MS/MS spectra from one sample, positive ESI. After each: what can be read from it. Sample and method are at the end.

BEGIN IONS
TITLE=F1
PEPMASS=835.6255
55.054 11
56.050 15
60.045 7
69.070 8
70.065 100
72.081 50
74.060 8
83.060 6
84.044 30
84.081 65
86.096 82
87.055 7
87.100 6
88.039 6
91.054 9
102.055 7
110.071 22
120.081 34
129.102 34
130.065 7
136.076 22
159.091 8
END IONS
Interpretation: By mass alone: 159.091 C10H11N2+, 136.076 C8H10NO+, 130.065 C9H8N+, 129.102 C6H13N2O+, 120.081 C8H10N+, 110.071 C5H8N3+, 102.055 C4H8NO2+, 91.054 C7H7+, 88.039 C3H6NO2+, 87.055 C3H7N2O+, 86.096 C5H12N+, 84.081 C5H10N+, 84.044 C4H6NO+, 83.060 C4H7N2+, 74.060 C3H8NO+, 72.081 C4H10N+, 70.065 C4H8N+, 69.070 C5H9+, 60.045 C2H6NO+, 56.050 C3H6N+, 55.054 C4H7+. Formula: undetermined. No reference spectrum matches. It comes off at 5.0 min.

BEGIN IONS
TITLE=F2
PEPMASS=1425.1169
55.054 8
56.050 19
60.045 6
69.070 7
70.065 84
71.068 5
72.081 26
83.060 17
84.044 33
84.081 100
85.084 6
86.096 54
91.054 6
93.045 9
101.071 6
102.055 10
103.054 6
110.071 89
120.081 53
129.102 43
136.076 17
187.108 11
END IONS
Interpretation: By mass alone: 136.076 C8H10NO+, 129.102 C6H13N2O+, 120.081 C8H10N+, 110.071 C5H8N3+, 103.054 C8H7+, 102.055 C4H8NO2+, 101.071 C4H9N2O+, 93.045 C5H5N2+, 91.054 C7H7+, 86.096 C5H12N+, 84.081 C5H10N+, 84.044 C4H6NO+, 83.060 C4H7N2+, 72.081 C4H10N+, 70.065 C4H8N+, 69.070 C5H9+, 60.045 C2H6NO+, 56.050 C3H6N+, 55.054 C4H7+. Formula: undetermined. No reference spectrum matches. It comes off at 4.7 min.

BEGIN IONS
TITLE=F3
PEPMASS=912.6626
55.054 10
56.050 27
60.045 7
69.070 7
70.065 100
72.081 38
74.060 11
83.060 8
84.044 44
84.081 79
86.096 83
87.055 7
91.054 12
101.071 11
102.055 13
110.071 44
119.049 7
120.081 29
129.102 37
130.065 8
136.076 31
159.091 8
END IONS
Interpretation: By mass alone: 159.091 C10H11N2+, 136.076 C8H10NO+, 130.065 C9H8N+, 129.102 C6H13N2O+, 120.081 C8H10N+, 110.071 C5H8N3+, 102.055 C4H8NO2+, 101.071 C4H9N2O+, 91.054 C7H7+, 87.055 C3H7N2O+, 86.096 C5H12N+, 84.081 C5H10N+, 84.044 C4H6NO+, 83.060 C4H7N2+, 74.060 C3H8NO+, 72.081 C4H10N+, 70.065 C4H8N+, 69.070 C5H9+, 60.045 C2H6NO+, 56.050 C3H6N+, 55.054 C4H7+. Formula: undetermined. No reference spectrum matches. It comes off at 4.9 min.

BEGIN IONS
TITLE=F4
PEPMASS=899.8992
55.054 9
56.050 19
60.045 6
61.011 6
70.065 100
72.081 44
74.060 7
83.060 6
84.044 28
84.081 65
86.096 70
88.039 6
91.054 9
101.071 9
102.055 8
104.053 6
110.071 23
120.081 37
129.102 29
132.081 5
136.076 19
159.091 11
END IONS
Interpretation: By mass alone: 159.091 C10H11N2+, 136.076 C8H10NO+, 129.102 C6H13N2O+, 120.081 C8H10N+, 110.071 C5H8N3+, 102.055 C4H8NO2+, 101.071 C4H9N2O+, 91.054 C7H7+, 88.039 C3H6NO2+, 86.096 C5H12N+, 84.081 C5H10N+, 84.044 C4H6NO+, 83.060 C4H7N2+, 74.060 C3H8NO+, 72.081 C4H10N+, 70.065 C4H8N+, 60.045 C2H6NO+, 56.050 C3H6N+, 55.054 C4H7+. Formula: undetermined. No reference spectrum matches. It comes off at 5.0 min.

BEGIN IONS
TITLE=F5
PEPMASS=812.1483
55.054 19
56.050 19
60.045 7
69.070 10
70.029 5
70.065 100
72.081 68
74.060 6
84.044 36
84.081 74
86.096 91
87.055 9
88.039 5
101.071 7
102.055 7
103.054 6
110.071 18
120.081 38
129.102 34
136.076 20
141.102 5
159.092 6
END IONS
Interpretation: By mass alone: 159.092 C10H11N2+, 136.076 C8H10NO+, 129.102 C6H13N2O+, 120.081 C8H10N+, 110.071 C5H8N3+, 103.054 C8H7+, 102.055 C4H8NO2+, 101.071 C4H9N2O+, 88.039 C3H6NO2+, 87.055 C3H7N2O+, 86.096 C5H12N+, 84.081 C5H10N+, 84.044 C4H6NO+, 74.060 C3H8NO+, 72.081 C4H10N+, 70.065 C4H8N+, 70.029 C3H4NO+, 69.070 C5H9+, 60.045 C2H6NO+, 56.050 C3H6N+, 55.054 C4H7+. Formula: undetermined. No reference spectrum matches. It comes off at 4.9 min.

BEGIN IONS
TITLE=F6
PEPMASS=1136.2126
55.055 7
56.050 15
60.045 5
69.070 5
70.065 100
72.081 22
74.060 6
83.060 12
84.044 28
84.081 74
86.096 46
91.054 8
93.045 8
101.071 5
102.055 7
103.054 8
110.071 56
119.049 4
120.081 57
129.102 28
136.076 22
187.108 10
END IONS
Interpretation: By mass alone: 136.076 C8H10NO+, 129.102 C6H13N2O+, 120.081 C8H10N+, 110.071 C5H8N3+, 103.054 C8H7+, 102.055 C4H8NO2+, 101.071 C4H9N2O+, 93.045 C5H5N2+, 91.054 C7H7+, 86.096 C5H12N+, 84.081 C5H10N+, 84.044 C4H6NO+, 83.060 C4H7N2+, 74.060 C3H8NO+, 72.081 C4H10N+, 70.065 C4H8N+, 69.070 C5H9+, 60.045 C2H6NO+, 56.050 C3H6N+, 55.055 C4H7+. Formula: undetermined. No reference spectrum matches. It comes off at 4.7 min.

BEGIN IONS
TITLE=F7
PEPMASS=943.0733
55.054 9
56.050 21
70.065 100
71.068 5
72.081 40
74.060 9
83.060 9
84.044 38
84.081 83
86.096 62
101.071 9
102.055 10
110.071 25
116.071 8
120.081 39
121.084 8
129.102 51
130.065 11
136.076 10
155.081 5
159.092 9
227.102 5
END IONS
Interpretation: By mass alone: 159.092 C10H11N2+, 136.076 C8H10NO+, 130.065 C9H8N+, 129.102 C6H13N2O+, 120.081 C8H10N+, 116.071 C5H10NO2+, 110.071 C5H8N3+, 102.055 C4H8NO2+, 101.071 C4H9N2O+, 86.096 C5H12N+, 84.081 C5H10N+, 84.044 C4H6NO+, 83.060 C4H7N2+, 74.060 C3H8NO+, 72.081 C4H10N+, 70.065 C4H8N+, 56.050 C3H6N+, 55.054 C4H7+. Formula: undetermined. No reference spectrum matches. It comes off at 4.9 min.

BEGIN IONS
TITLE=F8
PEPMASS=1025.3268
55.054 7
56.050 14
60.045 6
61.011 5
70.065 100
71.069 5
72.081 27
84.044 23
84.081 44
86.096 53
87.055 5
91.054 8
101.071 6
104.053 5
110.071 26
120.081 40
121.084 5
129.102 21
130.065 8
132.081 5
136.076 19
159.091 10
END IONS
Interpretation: By mass alone: 159.091 C10H11N2+, 136.076 C8H10NO+, 132.081 C9H10N+, 130.065 C9H8N+, 129.102 C6H13N2O+, 120.081 C8H10N+, 110.071 C5H8N3+, 101.071 C4H9N2O+, 91.054 C7H7+, 87.055 C3H7N2O+, 86.096 C5H12N+, 84.081 C5H10N+, 84.044 C4H6NO+, 72.081 C4H10N+, 70.065 C4H8N+, 60.045 C2H6NO+, 56.050 C3H6N+, 55.054 C4H7+. Formula: undetermined. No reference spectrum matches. It comes off at 5.0 min.

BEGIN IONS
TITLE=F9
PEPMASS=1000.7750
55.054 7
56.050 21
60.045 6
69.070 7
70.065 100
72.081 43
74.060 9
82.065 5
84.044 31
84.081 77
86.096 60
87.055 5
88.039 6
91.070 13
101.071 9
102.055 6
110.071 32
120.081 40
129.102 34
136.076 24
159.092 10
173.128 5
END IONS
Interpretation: By mass alone: 173.128 C8H17N2O2+, 159.092 C10H11N2+, 136.076 C8H10NO+, 129.102 C6H13N2O+, 120.081 C8H10N+, 110.071 C5H8N3+, 102.055 C4H8NO2+, 101.071 C4H9N2O+, 88.039 C3H6NO2+, 87.055 C3H7N2O+, 86.096 C5H12N+, 84.081 C5H10N+, 84.044 C4H6NO+, 74.060 C3H8NO+, 72.081 C4H10N+, 70.065 C4H8N+, 69.070 C5H9+, 60.045 C2H6NO+, 56.050 C3H6N+, 55.054 C4H7+. Formula: undetermined. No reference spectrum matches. It comes off at 5.0 min.

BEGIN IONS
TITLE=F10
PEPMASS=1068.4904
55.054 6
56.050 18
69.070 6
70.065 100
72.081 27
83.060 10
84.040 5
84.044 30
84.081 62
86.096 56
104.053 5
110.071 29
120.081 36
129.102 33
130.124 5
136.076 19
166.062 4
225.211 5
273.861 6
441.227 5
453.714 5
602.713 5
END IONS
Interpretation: By mass alone: 136.076 C8H10NO+, 129.102 C6H13N2O+, 120.081 C8H10N+, 110.071 C5H8N3+, 86.096 C5H12N+, 84.081 C5H10N+, 84.044 C4H6NO+, 83.060 C4H7N2+, 72.081 C4H10N+, 70.065 C4H8N+, 69.070 C5H9+, 56.050 C3H6N+, 55.054 C4H7+. Formula: undetermined. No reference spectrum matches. It comes off at 4.8 min.

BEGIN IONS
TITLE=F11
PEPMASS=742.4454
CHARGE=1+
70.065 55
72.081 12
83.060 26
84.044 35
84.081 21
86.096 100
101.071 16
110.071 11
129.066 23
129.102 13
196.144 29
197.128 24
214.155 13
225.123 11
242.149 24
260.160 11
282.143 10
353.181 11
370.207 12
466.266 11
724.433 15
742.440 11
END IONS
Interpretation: Candidate ion formulas, none certain: C39H58F2N7O5+ (100% of fragment height); C41H64N3O7S+ (100% of fragment height). The first would be C39H57F2N7O5 as [M+H]+. Assuming C39H58F2N7O5+: fragment formulas: 724.433 C39H56F2N7O4+, 466.266 C28H34F2N3O+, 260.160 C11H22N3O4+, 242.149 C11H20N3O3+, 225.123 C11H17N2O3+, 214.155 C10H20N3O2+, 197.128 C10H17N2O2+, 196.144 C10H18N3O+, 129.102 C6H13N2O+, 129.066 C5H9N2O2+, 110.071 C5H8N3+, 101.071 C4H9N2O+, 86.096 C5H12N+, 84.081 C5H10N+, 84.044 C4H6NO+, 83.060 C4H7N2+, 72.081 C4H10N+, 70.065 C4H8N+. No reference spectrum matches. It comes off at 4.5 min.

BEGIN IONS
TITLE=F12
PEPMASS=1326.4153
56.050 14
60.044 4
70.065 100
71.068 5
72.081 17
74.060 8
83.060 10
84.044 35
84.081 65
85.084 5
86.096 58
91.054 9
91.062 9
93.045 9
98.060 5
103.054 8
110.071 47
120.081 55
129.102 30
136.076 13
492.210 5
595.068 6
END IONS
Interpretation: By mass alone: 136.076 C8H10NO+, 129.102 C6H13N2O+, 120.081 C8H10N+, 110.071 C5H8N3+, 103.054 C8H7+, 93.045 C5H5N2+, 91.054 C7H7+, 86.096 C5H12N+, 84.081 C5H10N+, 84.044 C4H6NO+, 83.060 C4H7N2+, 74.060 C3H8NO+, 72.081 C4H10N+, 70.065 C4H8N+, 56.050 C3H6N+. Formula: undetermined. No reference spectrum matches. It comes off at 4.9 min.

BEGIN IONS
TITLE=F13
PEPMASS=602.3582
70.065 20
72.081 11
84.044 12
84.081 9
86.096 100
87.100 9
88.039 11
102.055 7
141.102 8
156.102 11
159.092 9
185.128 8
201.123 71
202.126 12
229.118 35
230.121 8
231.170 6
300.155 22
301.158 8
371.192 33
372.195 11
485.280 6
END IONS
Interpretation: Likely formula C27H48N6O9 ([M+H]+, ion C27H49N6O9+). The selected precursor is its M+1 isotope peak. It comes off at 4.5 min.

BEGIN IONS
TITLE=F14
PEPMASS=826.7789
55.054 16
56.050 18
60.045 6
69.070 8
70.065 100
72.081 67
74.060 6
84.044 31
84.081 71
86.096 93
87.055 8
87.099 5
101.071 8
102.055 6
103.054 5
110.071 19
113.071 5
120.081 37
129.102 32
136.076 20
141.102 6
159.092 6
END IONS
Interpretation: By mass alone: 159.092 C10H11N2+, 141.102 C7H13N2O+, 136.076 C8H10NO+, 129.102 C6H13N2O+, 120.081 C8H10N+, 113.071 C5H9N2O+, 110.071 C5H8N3+, 103.054 C8H7+, 102.055 C4H8NO2+, 101.071 C4H9N2O+, 87.055 C3H7N2O+, 86.096 C5H12N+, 84.081 C5H10N+, 84.044 C4H6NO+, 74.060 C3H8NO+, 72.081 C4H10N+, 70.065 C4H8N+, 69.070 C5H9+, 60.045 C2H6NO+, 56.050 C3H6N+, 55.054 C4H7+. Formula: undetermined. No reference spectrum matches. It comes off at 4.9 min.

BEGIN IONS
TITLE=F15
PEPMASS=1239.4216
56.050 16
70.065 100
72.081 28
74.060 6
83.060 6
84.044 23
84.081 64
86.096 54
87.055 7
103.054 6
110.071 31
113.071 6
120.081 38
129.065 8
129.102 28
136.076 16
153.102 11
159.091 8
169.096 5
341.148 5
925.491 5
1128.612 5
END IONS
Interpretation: By mass alone: 159.091 C10H11N2+, 153.102 C8H13N2O+, 136.076 C8H10NO+, 129.102 C6H13N2O+, 120.081 C8H10N+, 113.071 C5H9N2O+, 110.071 C5H8N3+, 103.054 C8H7+, 87.055 C3H7N2O+, 86.096 C5H12N+, 84.081 C5H10N+, 84.044 C4H6NO+, 83.060 C4H7N2+, 74.060 C3H8NO+, 72.081 C4H10N+, 70.065 C4H8N+, 56.050 C3H6N+. Formula: undetermined. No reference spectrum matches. It comes off at 5.0 min.

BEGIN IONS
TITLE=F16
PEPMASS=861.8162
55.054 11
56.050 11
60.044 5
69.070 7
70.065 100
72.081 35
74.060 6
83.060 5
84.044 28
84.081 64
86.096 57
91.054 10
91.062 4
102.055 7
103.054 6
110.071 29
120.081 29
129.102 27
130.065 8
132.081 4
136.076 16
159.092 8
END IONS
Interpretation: By mass alone: 159.092 C10H11N2+, 136.076 C8H10NO+, 130.065 C9H8N+, 129.102 C6H13N2O+, 120.081 C8H10N+, 110.071 C5H8N3+, 103.054 C8H7+, 102.055 C4H8NO2+, 91.054 C7H7+, 86.096 C5H12N+, 84.081 C5H10N+, 84.044 C4H6NO+, 83.060 C4H7N2+, 74.060 C3H8NO+, 72.081 C4H10N+, 70.065 C4H8N+, 69.070 C5H9+, 60.044 C2H6NO+, 56.050 C3H6N+, 55.054 C4H7+. Formula: undetermined. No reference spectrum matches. It comes off at 5.0 min.

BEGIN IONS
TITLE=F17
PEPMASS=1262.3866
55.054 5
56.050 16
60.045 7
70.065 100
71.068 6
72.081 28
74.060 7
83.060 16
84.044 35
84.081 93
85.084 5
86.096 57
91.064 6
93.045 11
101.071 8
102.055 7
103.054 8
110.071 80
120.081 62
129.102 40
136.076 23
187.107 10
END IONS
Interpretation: By mass alone: 136.076 C8H10NO+, 129.102 C6H13N2O+, 120.081 C8H10N+, 110.071 C5H8N3+, 103.054 C8H7+, 102.055 C4H8NO2+, 101.071 C4H9N2O+, 93.045 C5H5N2+, 86.096 C5H12N+, 84.081 C5H10N+, 84.044 C4H6NO+, 83.060 C4H7N2+, 74.060 C3H8NO+, 72.081 C4H10N+, 70.065 C4H8N+, 60.045 C2H6NO+, 56.050 C3H6N+, 55.054 C4H7+. Formula: undetermined. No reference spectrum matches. It comes off at 4.7 min.

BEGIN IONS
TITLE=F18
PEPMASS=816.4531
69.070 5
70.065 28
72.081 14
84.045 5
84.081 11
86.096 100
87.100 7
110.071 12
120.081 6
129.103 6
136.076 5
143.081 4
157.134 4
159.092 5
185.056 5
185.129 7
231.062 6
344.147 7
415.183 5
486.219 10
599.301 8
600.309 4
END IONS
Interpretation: By mass alone: 129.103 C6H13N2O+, 120.081 C8H10N+, 110.071 C5H8N3+, 86.096 C5H12N+, 84.081 C5H10N+, 84.045 C4H6NO+, 72.081 C4H10N+, 70.065 C4H8N+, 69.070 C5H9+. Formula: undetermined. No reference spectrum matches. It comes off at 4.7 min.

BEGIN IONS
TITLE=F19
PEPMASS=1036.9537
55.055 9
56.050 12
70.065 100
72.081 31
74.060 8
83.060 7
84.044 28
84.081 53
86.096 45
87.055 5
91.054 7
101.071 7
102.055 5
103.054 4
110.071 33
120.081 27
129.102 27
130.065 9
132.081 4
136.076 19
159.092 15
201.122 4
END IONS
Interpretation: By mass alone: 159.092 C10H11N2+, 136.076 C8H10NO+, 130.065 C9H8N+, 129.102 C6H13N2O+, 120.081 C8H10N+, 110.071 C5H8N3+, 102.055 C4H8NO2+, 101.071 C4H9N2O+, 91.054 C7H7+, 86.096 C5H12N+, 84.081 C5H10N+, 84.044 C4H6NO+, 83.060 C4H7N2+, 74.060 C3H8NO+, 72.081 C4H10N+, 70.065 C4H8N+, 56.050 C3H6N+, 55.055 C4H7+. Formula: undetermined. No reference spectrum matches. It comes off at 4.8 min.

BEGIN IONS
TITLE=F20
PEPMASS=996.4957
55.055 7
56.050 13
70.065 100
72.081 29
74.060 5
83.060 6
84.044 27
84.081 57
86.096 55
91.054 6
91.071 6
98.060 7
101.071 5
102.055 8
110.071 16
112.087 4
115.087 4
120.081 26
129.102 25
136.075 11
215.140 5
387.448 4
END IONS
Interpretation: By mass alone: 136.075 C8H10NO+, 129.102 C6H13N2O+, 120.081 C8H10N+, 110.071 C5H8N3+, 102.055 C4H8NO2+, 98.060 C5H8NO+, 91.054 C7H7+, 86.096 C5H12N+, 84.081 C5H10N+, 84.044 C4H6NO+, 83.060 C4H7N2+, 72.081 C4H10N+, 70.065 C4H8N+, 56.050 C3H6N+, 55.055 C4H7+. Formula: undetermined. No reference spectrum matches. It comes off at 4.8 min.

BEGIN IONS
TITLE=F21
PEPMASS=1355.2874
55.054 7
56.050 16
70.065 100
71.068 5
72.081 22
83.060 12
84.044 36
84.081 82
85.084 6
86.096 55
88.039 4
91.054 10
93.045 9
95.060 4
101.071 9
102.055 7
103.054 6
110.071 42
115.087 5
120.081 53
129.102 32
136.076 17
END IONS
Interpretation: By mass alone: 136.076 C8H10NO+, 129.102 C6H13N2O+, 120.081 C8H10N+, 115.087 C5H11N2O+, 110.071 C5H8N3+, 103.054 C8H7+, 102.055 C4H8NO2+, 101.071 C4H9N2O+, 93.045 C5H5N2+, 91.054 C7H7+, 86.096 C5H12N+, 84.081 C5H10N+, 84.044 C4H6NO+, 83.060 C4H7N2+, 72.081 C4H10N+, 70.065 C4H8N+, 56.050 C3H6N+, 55.054 C4H7+. Formula: undetermined. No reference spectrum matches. It comes off at 4.9 min.

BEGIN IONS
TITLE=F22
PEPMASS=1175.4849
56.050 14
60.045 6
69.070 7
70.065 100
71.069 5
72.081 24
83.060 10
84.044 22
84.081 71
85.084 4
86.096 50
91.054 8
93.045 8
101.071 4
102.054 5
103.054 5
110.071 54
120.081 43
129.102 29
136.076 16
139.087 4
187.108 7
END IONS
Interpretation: By mass alone: 136.076 C8H10NO+, 129.102 C6H13N2O+, 120.081 C8H10N+, 110.071 C5H8N3+, 102.054 C4H8NO2+, 93.045 C5H5N2+, 91.054 C7H7+, 86.096 C5H12N+, 84.081 C5H10N+, 84.044 C4H6NO+, 83.060 C4H7N2+, 72.081 C4H10N+, 70.065 C4H8N+, 69.070 C5H9+, 60.045 C2H6NO+, 56.050 C3H6N+. Formula: undetermined. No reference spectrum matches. It comes off at 4.7 min.

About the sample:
Source: Mus musculus
Instrument: Q Exactive
Preparation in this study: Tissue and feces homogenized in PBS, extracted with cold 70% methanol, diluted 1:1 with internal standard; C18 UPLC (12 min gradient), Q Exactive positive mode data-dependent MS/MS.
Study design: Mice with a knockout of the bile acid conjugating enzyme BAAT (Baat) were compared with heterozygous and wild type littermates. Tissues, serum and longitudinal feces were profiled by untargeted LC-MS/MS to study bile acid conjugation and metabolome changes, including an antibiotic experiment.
Extract: 70% methanol
Material: ileum
Project: BAAT knockout mouse metabolome
MassIVE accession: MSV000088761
